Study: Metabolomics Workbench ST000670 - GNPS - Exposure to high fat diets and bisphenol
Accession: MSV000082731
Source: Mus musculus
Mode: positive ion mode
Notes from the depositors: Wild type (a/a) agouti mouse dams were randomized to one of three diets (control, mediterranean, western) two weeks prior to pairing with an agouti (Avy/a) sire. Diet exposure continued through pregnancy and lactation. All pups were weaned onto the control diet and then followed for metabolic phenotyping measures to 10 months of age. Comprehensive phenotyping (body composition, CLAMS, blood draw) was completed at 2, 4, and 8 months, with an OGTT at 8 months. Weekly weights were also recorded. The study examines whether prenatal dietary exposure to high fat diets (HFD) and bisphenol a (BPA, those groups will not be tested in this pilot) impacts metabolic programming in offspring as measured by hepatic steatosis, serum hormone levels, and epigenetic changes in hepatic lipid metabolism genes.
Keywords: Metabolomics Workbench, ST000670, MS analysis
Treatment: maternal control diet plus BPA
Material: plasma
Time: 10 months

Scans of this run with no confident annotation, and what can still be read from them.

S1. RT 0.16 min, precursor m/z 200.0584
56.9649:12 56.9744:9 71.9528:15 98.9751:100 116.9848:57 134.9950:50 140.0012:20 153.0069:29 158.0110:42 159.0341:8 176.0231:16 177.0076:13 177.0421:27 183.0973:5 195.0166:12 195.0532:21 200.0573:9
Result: Probably not a sample metabolite as such: calcium adduct ion, CaC7H14NO3+. (p = 0.80)

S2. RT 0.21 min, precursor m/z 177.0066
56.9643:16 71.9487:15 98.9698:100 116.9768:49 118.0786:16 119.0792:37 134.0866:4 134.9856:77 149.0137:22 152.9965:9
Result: Reads as inorganic or metal-containing ion. (p = 0.65)

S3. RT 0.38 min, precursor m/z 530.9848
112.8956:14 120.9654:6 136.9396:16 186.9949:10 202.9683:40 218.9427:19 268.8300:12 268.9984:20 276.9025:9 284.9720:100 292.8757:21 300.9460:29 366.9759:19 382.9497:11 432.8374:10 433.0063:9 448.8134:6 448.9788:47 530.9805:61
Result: Reads as inorganic or metal-containing ion. (p = 0.80)

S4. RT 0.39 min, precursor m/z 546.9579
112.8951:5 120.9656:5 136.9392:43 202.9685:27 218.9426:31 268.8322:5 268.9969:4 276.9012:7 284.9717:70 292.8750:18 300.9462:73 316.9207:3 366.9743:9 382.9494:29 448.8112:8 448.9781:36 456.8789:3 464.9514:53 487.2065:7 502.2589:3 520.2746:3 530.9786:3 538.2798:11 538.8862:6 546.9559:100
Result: Reads as inorganic or metal-containing ion. (p = 0.80)

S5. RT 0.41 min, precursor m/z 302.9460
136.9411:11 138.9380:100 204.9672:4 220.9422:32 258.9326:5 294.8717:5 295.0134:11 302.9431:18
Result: Reads as inorganic or metal-containing ion. (p = 0.80)

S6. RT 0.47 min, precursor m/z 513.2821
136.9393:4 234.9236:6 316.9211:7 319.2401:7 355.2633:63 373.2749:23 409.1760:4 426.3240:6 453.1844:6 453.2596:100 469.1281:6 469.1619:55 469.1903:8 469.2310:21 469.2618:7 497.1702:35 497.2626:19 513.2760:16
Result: Best ion formula, uncertain: C28H42NaO7+. (p = 0.54).
Annotated peaks: 513.2760 precursor; 453.2596 C26H38NaO5+ loss of C2H4O2; 373.2749 C24H37O3+; 355.2633 C24H35O2+

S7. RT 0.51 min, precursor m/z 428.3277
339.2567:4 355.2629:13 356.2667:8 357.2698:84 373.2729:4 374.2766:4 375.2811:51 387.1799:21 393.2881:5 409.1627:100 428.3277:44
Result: Best ion formula, uncertain: C24H44NO5+. What was isolated is the M+2 isotope of that ion.

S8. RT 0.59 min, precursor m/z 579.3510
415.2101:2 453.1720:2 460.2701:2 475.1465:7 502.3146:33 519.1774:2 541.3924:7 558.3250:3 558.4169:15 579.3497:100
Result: Best ion formula, uncertain: C27H56KO10+. This ion alone may not settle the call.

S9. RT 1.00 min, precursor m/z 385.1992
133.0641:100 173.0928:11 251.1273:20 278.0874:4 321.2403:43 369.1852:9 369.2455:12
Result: Best ion formula, uncertain: C23H29O5+. This scan alone may not settle the call. (p = 0.77).
Annotated peaks: 251.1273 C14H19O4+; 133.0641 C9H9O+

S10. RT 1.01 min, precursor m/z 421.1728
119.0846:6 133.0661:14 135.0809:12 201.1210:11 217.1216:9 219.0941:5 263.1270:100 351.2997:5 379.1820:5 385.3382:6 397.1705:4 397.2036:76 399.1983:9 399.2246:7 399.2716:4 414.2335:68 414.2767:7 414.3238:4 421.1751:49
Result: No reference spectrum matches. No confident formula. By mass alone: 135.0809 C9H11O+, 119.0846 C9H11+.

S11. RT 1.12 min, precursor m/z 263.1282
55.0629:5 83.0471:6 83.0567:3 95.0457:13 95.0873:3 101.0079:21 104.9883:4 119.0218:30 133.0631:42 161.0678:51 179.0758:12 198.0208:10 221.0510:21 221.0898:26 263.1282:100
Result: Best ion formula, uncertain: C15H19O4+. The call may need more than this one scan. Much of the strong signal is not assigned to this ion.

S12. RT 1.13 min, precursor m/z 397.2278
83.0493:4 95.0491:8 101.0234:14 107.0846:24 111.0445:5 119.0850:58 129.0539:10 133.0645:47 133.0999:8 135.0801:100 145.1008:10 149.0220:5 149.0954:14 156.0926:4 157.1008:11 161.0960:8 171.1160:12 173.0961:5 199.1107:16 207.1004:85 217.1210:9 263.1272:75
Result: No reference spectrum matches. No confident formula. By mass alone: 171.1160 C13H15+, 157.1008 C12H13+, 145.1008 C11H13+, 119.0850 C9H11+, 107.0846 C8H11+, 101.0234 C4H5O3+.

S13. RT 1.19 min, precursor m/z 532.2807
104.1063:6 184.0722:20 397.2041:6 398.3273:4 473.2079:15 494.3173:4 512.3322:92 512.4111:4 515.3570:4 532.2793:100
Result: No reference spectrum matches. No confident formula. Precursor loses C3H9N to 473.2079. By mass alone: 104.1063 C5H14NO+.

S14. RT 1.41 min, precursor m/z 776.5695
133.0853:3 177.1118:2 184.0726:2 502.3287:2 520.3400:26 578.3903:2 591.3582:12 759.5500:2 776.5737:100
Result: Best ion formula, uncertain: C38H82NO14+. This scan alone may not settle the call.

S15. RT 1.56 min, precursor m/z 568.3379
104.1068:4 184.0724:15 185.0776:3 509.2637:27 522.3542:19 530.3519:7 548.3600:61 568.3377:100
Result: Composition C28H52NNaO7P+; not identified further. This scan alone may not settle the call.

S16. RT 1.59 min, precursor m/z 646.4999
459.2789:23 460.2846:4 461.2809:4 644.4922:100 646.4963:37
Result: Best ion formula, uncertain: C32H70NO11+. What was isolated is the M+2 isotope of that ion. (p = 0.67)

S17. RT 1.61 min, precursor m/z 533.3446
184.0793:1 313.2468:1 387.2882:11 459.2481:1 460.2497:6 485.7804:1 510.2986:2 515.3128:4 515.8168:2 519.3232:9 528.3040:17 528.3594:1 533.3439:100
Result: Best ion formula, uncertain: C26H54KO8+. This ion alone may not settle the call.

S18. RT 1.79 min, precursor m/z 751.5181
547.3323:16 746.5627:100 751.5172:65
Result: Best ion formula, uncertain: C37H76NaO13+. This ion alone may not settle the call. Much of the strong signal is not assigned to this ion.

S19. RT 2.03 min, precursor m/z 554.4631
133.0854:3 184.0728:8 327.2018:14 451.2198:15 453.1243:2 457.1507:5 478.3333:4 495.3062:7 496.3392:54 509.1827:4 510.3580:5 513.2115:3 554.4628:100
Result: Best ion formula, uncertain: C29H64NO8+.
